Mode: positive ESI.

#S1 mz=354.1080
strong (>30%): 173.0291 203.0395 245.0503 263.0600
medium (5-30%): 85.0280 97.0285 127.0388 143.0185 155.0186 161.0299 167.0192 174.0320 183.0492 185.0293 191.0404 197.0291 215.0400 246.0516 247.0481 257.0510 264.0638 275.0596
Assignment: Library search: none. No formula scored well. By mass alone: 97.0285 C5H5O2+, 85.0280 C4H5O2+. Observed at 0.3 min.

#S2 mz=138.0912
strong (>30%): 91.0550 [C7H7+ loss of CH5NO] 95.0499 [C6H7O+ loss of C2H5N] 103.0552 [C8H7+ loss of H2O + NH3] 105.0449 121.0654 [C8H9O+ loss of NH3]
medium (5-30%): 77.0393 [C6H5+ loss of C2H7NO] 78.0441 93.0712 94.0402 102.0488 104.0594 106.0495 122.0671
weak (<5%): 65.0405 92.0564
Assignment: Tentative composition C8H12NO+. The call may need more than this one scan. Confidence 0.69. Observed at 0.4 min.

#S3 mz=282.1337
strong (>30%): 121.0648
medium (5-30%): 103.0551 122.0674 152.0569 266.1298 282.1332
weak (<5%): 93.0729 97.0259 144.0661 153.0597
Assignment: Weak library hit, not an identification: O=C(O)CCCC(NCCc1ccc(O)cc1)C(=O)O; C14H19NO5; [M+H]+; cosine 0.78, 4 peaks. No formula scored well. By mass alone: 121.0648 C8H9O+. Observed at 0.4 min.

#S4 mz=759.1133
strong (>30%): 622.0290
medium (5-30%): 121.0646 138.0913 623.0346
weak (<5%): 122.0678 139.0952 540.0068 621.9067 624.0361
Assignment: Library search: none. No formula scored well. By mass alone: 138.0913 C8H12NO+, 121.0646 C8H9O+. Observed at 0.4 min.

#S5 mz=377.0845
strong (>30%): 163.0393 215.0521 [C7H12NaO6+]
medium (5-30%): 117.0371 135.0438 [C8H7O2+] 145.0278 [C9H5O2+] 163.0122 164.0422 185.0186 197.0412 255.0166 273.0275 359.0684 377.0833 [C16H18NaO9+ (precursor)]
weak (<5%): 89.0393 136.0421 142.9992 179.0327 216.0578 218.9949 231.0125 237.0027 256.0207
Assignment: Tentatively Chlorogenic Acid, O=C(C=Cc1ccc(O)c(O)c1)OC1CC(O)(C(=O)O)CC(O)C1O (C16H18O9, [M+Na]+). Confidence 0.56. Observed at 1.0 min.
Chance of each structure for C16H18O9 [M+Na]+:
  Chlorogenic Acid, O=C(C=Cc1ccc(O)c(O)c1)OC1CC(O)(C(=O)O)CC(O)C1O 0.56
  Cryptochlorogenic acid, O=C(C=Cc1ccc(O)c(O)c1)OC1C(O)CC(O)(C(=O)O)CC1O 0.13
  1-Caffeoylquinic acid, O=C(C=Cc1ccc(O)c(O)c1)OC1(C(=O)O)CC(O)C(O)C(O)C1 0.05
  none of these 0.26

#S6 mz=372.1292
strong (>30%): 163.0390
medium (5-30%): 117.0338 [C8H5O+] 135.0434 [C8H7O2+] 145.0277 [C9H5O2+] 237.0080 255.0189 267.0446 273.0287
weak (<5%): 124.9891 146.0311 333.0317
Assignment: Tentatively Chlorogenic Acid, O=C(C=Cc1ccc(O)c(O)c1)OC1CC(O)(C(=O)O)CC(O)C1O or a related isomer (C16H18O9, [M+NH4]+). This ion alone may not settle the call. Confidence 0.52. Observed at 1.0 min.

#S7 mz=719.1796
strong (>30%): 365.0840 [C15H18NaO9+] 377.0847 [C16H18NaO9+]
medium (5-30%): 163.0385 185.0204 [C9H6NaO3+] 215.0513 366.0865 378.0882
weak (<5%): 135.0470 164.0437 165.0437 197.0438 325.0884 359.0760 367.0897 379.0821 381.0616 429.0694 501.0674 605.1180 615.1132 633.1132
Assignment: Likely formula C31H36O18 ([M+Na]+, ion C31H36NaO18+). Confidence 0.87. Observed at 1.1 min.

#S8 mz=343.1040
strong (>30%): 163.0391
medium (5-30%): 135.0438 [C8H7O2+] 145.0280 [C9H5O2+] 164.0407
weak (<5%): 97.0294 117.0329 162.9995 165.0449 181.0500 325.0912
Assignment: Likely Caffeic acid hexoside, O=C(C=Cc1ccc(O)c(O)c1)OC1OC(CO)C(O)C(O)C1O or a close isomer (C15H18O9, [M+H]+). Confidence 0.80. Observed at 1.1 min.
Chance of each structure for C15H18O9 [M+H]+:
  Caffeic acid hexoside, O=C(C=Cc1ccc(O)c(O)c1)OC1OC(CO)C(O)C(O)C1O 0.30
  Caffeic acid 3-glucoside, O=C(O)C=Cc1ccc(O)c(OC2OC(CO)C(O)C(O)C2O)c1 0.04
  none of these 0.66

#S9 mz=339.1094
strong (>30%): 147.0443 [C9H7O2+]
medium (5-30%): 119.0494 [C8H7O+] 148.0468 203.0348 [C11H7O4+]
weak (<5%): 120.0583 131.0013 149.0256 204.0390 231.0334
Assignment: Tentatively 4-P-Coumaroylquinic acid, O=C(C=Cc1ccc(O)cc1)OC1C(O)CC(O)(C(=O)O)CC1O or a related isomer (C16H18O8, [M+H]+). Confidence 0.57. Observed at 1.6 min.
Chance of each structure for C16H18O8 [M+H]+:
  O=C(C=Cc1ccc(O)cc1)OC1CC(O)(C(=O)O)CC(O)C1O 0.30
  4-P-Coumaroylquinic acid, O=C(C=Cc1ccc(O)cc1)OC1C(O)CC(O)(C(=O)O)CC1O 0.12
  none of these 0.58

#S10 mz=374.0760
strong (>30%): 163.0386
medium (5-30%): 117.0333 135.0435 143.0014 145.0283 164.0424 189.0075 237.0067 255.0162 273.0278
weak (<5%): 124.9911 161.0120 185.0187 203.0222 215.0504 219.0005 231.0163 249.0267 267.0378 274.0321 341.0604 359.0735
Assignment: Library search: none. No formula scored well. Observed at 2.7 min.

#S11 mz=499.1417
strong (>30%): 347.0944 [C12H20NaO10+] 499.1420 [C20H28NaO13+ (precursor)]
medium (5-30%): 163.0335 185.0816 [C9H13O4+] 497.1570
weak (<5%): 133.0508
Assignment: Tentative composition C20H28NaO13+. Confidence 0.82. Observed at 2.9 min.

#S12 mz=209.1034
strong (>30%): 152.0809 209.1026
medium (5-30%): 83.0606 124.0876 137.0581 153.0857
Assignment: Composition C9H13N4O2+; not identified further. Observed at 3.1 min.

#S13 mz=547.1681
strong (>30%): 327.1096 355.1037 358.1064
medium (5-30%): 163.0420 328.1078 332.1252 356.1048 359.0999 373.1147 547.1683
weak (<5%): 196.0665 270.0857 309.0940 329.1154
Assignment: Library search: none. Tentative formulas, best first: C25H31N4O6S2+ (score 0.08, explains 100%). Observed at 3.1 min.

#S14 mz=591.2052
strong (>30%): 203.0522 [C6H12NaO6+] 211.0947 [C9H16NaO4+] 232.0703 [C11H13NaO4+•] 591.2031 [C27H36NaO13+ (precursor)]
medium (5-30%): 163.0389 193.0847 201.0377 [C6H10NaO6+] 233.0774 234.0839 235.0934 [C11H16NaO4+] 381.1273 383.1471 [C20H24NaO6+] 427.1323 589.1927
weak (<5%): 164.0391 185.0405 202.0539 204.0539 212.1017 351.1043 [C15H20NaO8+] 365.1183 413.1509
Assignment: Tentatively Guaiacylglycerol beta-sinapyl ether 7-O-glucoside, COc1cc(C(OC2OC(CO)C(O)C(O)C2O)C(CO)Oc2c(OC)cc(C=CCO)cc2OC)ccc1O or a related isomer (C27H36O13, [M+Na]+). Confidence 0.50. Observed at 3.7 min.
Chance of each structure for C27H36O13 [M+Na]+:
  Guaiacylglycerol beta-sinapyl ether 7-O-glucoside, COc1cc(C(OC2OC(CO)C(O)C(O)C2O)C(CO)Oc2c(OC)cc(C=CCO)cc2OC)ccc1O 0.20
  none of these 0.80

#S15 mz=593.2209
strong (>30%): 593.2209 [C27H38NaO13+ (precursor)]
medium (5-30%): 163.0390 201.0387 [C8H9O6+] 203.0530 [C6H12NaO6+] 234.0856 [C11H15NaO4+•] 235.0939 [C11H16NaO4+] 383.1462 [C20H24NaO6+] 591.2051
weak (<5%): 131.0485 [C9H7O+] 135.0372 185.0421 [C6H10NaO5+] 202.0478 [C8H10O6+•] 204.0505 211.0997 252.0947 267.0402 381.1142 384.1491 399.1435 [C20H24NaO7+] 413.1605 414.1700
Assignment: Tentatively Rourinoside, COc1cc(C(OC2OC(CO)C(O)C(O)C2O)C(CO)Oc2c(OC)cc(CCCO)cc2OC)ccc1O or a related isomer (C27H38O13, [M+Na]+). Likely class: Lignan glycosides. Confidence 0.52. Observed at 3.7 min.
Chance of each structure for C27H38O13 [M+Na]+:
  Rourinoside, COc1cc(C(OC2OC(CO)C(O)C(O)C2O)C(CO)Oc2c(OC)cc(CCCO)cc2OC)ccc1O 0.42
  none of these 0.58

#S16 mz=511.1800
strong (>30%): 511.1791 [C22H32NaO12+ (precursor)]
medium (5-30%): 347.0953 [C12H20NaO10+]
weak (<5%): 157.0485 163.0387 185.0444 [C8H9O5+] 186.0661 187.0706 191.0353 203.0544 [C8H11O6+] 245.0627 [C8H14NaO7+] 259.0590 [C12H12NaO5+] 259.0782 [C9H16NaO7+] 260.0905 264.0722 275.0770 [C11H15O8+] 291.0867 [C15H15O6+] 303.0470 [C13H12NaO7+] 307.0778 [C13H16NaO7+] 348.0997 349.1267 [C16H22NaO7+] 381.0687 453.1294
Assignment: Tentative composition C22H32NaO12+. Confidence 0.67. Observed at 3.8 min.

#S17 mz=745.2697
strong (>30%): 163.0393 249.1129 [C14H17O4+]
medium (5-30%): 164.0432 233.1188 250.1146 251.1301 325.0903
weak (<5%): 145.0286 [C9H5O2+] 161.0580 167.0715 177.0550 181.0493 187.0763 209.0830 249.0642 267.1232 307.0845 385.1641 411.1497 [C16H27O12+]
Assignment: Likely formula C37H44O16 ([M+H]+, ion C37H45O16+). Confidence 0.73. Observed at 4.3 min.

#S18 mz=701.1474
strong (>30%): 163.0397 377.0851 [C16H18NaO9+] 521.1046 [C25H22NaO11+] 539.1144 [C25H24NaO12+] 701.1476 [C34H30NaO15+ (precursor)]
medium (5-30%): 164.0426 177.0513 185.0186 341.0619 359.0760 [C18H15O8+] 509.1205 [C28H22NaO8+] 522.1092 540.1173
weak (<5%): 145.0211 203.0341 [C11H7O4+] 325.0806 379.0882 411.0592 493.1170
Assignment: Tentatively 3,4,5-tricaffeoylquinic acid, O=C(C=Cc1ccc(O)c(O)c1)OC1CC(O)(C(=O)O)CC(OC(=O)C=Cc2ccc(O)c(O)c2)C1OC(=O)C=Cc1ccc(O)c(O)c1 (C34H30O15, [M+Na]+). Confidence 0.51. Observed at 4.6 min.
Chance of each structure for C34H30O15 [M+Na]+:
  3,4,5-tricaffeoylquinic acid, O=C(C=Cc1ccc(O)c(O)c1)OC1CC(O)(C(=O)O)CC(OC(=O)C=Cc2ccc(O)c(O)c2)C1OC(=O)C=Cc1ccc(O)c(O)c1 0.51
  1,3,5-Tricaffeoylquinic acid, O=C(C=Cc1ccc(O)c(O)c1)OC1CC(OC(=O)C=Cc2ccc(O)c(O)c2)(C(=O)O)CC(OC(=O)C=Cc2ccc(O)c(O)c2)C1O 0.11
  O=C(C=Cc1ccc(O)c(O)c1)OC1CC(OC(=O)C=Cc2ccc(O)c(O)c2)(C(=O)O)CC(O)C1OC(=O)C=Cc1ccc(O)c(O)c1 0.05
  O=C(C=Cc1ccc(O)c(O)c1)OC1CCC(O)(C(=O)O)C(OC(=O)C=Cc2ccc(O)c(O)c2)C1OC(=O)C=Cc1ccc(O)c(O)c1 0.05
  none of these 0.28

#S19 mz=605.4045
strong (>30%): 191.1799 [C14H23+] 455.3535 [C30H47O3+]
medium (5-30%): 99.0827 119.0855 [C9H11+] 121.1015 [C9H13+] 129.0506 147.1154 163.0378 175.1497 187.1476 [C14H19+] 189.1641 [C14H21+] 192.1834 201.1644 [C15H21+] 202.1698 203.1776 217.1914 219.1747 [C15H23O+] 391.3386 409.3456 [C29H45O+] 410.3532 437.3449 456.3559
Assignment: Likely ziyuglycoside II, CC1CCC2(C(=O)O)CCC3(C)C(=CCC4C5(C)CCC(OC6OCC(O)C(O)C6O)C(C)(C)C5CCC43C)C2C1(C)O or a close isomer (C35H56O8, [M+H]+). Confidence 0.79. Observed at 5.0 min.
Chance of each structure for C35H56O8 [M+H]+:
  ziyuglycoside II, CC1CCC2(C(=O)O)CCC3(C)C(=CCC4C5(C)CCC(OC6OCC(O)C(O)C6O)C(C)(C)C5CCC43C)C2C1(C)O 0.18
  CC1(C)CCC2(C(=O)O)CCC3(C)C(=CCC4C5(C)CCC(OC6OCC(O)C(O)C6O)C(C)(C)C5CCC43C)C2C1O 0.07
  none of these 0.75

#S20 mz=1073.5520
strong (>30%): 453.3357 [C30H45O3+] 471.3457 [C30H47O4+] 472.3528 603.3871
medium (5-30%): 129.0538 [C6H9O3+] 133.0459 145.0494 [C6H9O4+] 147.0663 [C6H11O4+] 163.0595 [C6H11O5+] 191.1768 295.1024 [C11H19O9+] 309.1184 [C12H21O9+] 325.1118 439.3567 [C30H47O2+] 454.3370 604.3966 [C35H56O8+•] 615.3893 [C36H55O8+] 616.3837 633.3976 [C36H57O9+] 765.4448 [C41H65O13+] 911.5057 912.5064
Assignment: Tentatively CC1OC(OC2C(CO)OC(OCC3OC(OC(=O)C45CCC(C)(C)CC4C4=CCC6C7(C)CCC(OC8OCC(O)C(O)C8O)C(C)(C=O)C7CCC6(C)C4(C)CC5)C(O)C(O)C3O)C(O)C2O)C(O)C(O)C1O or a related isomer (C53H84O22, [M+H]+). Confidence 0.51. Observed at 5.0 min.
Chance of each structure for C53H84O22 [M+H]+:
  CC1OC(OC2C(CO)OC(OCC3OC(OC(=O)C45CCC(C)(C)CC4C4=CCC6C7(C)CCC(OC8OCC(O)C(O)C8O)C(C)(C=O)C7CCC6(C)C4(C)CC5)C(O)C(O)C3O)C(O)C2O)C(O)C(O)C1O 0.07
  CC1OC(OC2C(CO)OC(OCC3OC(OC(=O)C45CCC(C)(C=O)CC4C4=CCC6C7(C)CCC(OC8OCC(O)C(O)C8O)C(C)(C)C7CCC6(C)C4(C)CC5)C(O)C(O)C3O)C(O)C2O)C(O)C(O)C1O 0.05
  none of these 0.88

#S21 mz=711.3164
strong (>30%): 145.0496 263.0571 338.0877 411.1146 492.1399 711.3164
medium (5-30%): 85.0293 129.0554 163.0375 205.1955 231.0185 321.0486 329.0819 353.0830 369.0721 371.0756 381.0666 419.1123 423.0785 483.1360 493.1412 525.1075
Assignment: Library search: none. No formula scored well. By mass alone: 129.0554 C6H9O3+. Observed at 5.0 min.

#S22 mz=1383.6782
strong (>30%): 147.0649 [C6H11O4+] 163.0599 [C6H11O5+] 273.0966 [C12H17O7+] 279.1076 [C11H19O8+] 295.1021 [C11H19O9+] 309.1171 [C12H21O9+] 325.1124 [C12H21O10+]
medium (5-30%): 127.0391 [C6H7O3+] 129.0541 [C6H9O3+] 133.0495 [C5H9O4+] 145.0497 [C6H9O4+] 243.0853 255.0860 [C12H15O6+] 259.0812 [C11H15O7+] 280.1100 310.1205 326.1163 411.3604 439.3564 [C30H47O2+] 440.3611 441.1601 [C17H29O13+] 471.1714 [C18H31O14+]
Assignment: Tentatively CC1OC(OC2C(OC3CCC4(C)C(CCC5(C)C4CC=C4C6CC(C)(C)CCC6(C(=O)OC6OC(COC7OC(CO)C(O)C(O)C7O)C(O)C(O)C6O)CCC45C)C3(C)C)OCC(O)C2O)C(O)C(OC2OC(CO)C(OC3OC(CO)C(O)C(O)C3O)C(O)C2O)C1O or a related isomer (C65H106O31, [M+H]+). Likely class: Prenol lipids. Confidence 0.52. Observed at 5.0 min.
Chance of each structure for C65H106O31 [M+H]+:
  CC1OC(OC2C(OC3CCC4(C)C(CCC5(C)C4CC=C4C6CC(C)(C)CCC6(C(=O)OC6OC(COC7OC(CO)C(O)C(O)C7O)C(O)C(O)C6O)CCC45C)C3(C)C)OCC(O)C2O)C(O)C(OC2OC(CO)C(OC3OC(CO)C(O)C(O)C3O)C(O)C2O)C1O 0.06
  CC1OC(OC2C(CO)OC(OCC3OC(OC(=O)C45CCC(C)(C)CC4C4=CCC6C7(C)CCC(OC8OCC(OC9OC(CO)C(O)C(O)C9O)C(O)C8OC8OC(CO)C(O)C(O)C8O)C(C)(C)C7CCC6(C)C4(C)CC5)C(O)C(O)C3O)C(O)C2O)C(O)C(O)C1O 0.05
  none of these 0.89

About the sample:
Source given for the study: food metagenome
Mass spectrometer: maXis
Sample metadata: setting: food; material: yerba mate; food type: Tea_leaf_unsweetened; method: C18 RP-UHPLC, positive mode, Bruker maXis Impact; extract: ethanol
Title: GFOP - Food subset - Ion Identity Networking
Keywords: GFOP, Food, FoodOmics, untargeted metabolomics
Accession: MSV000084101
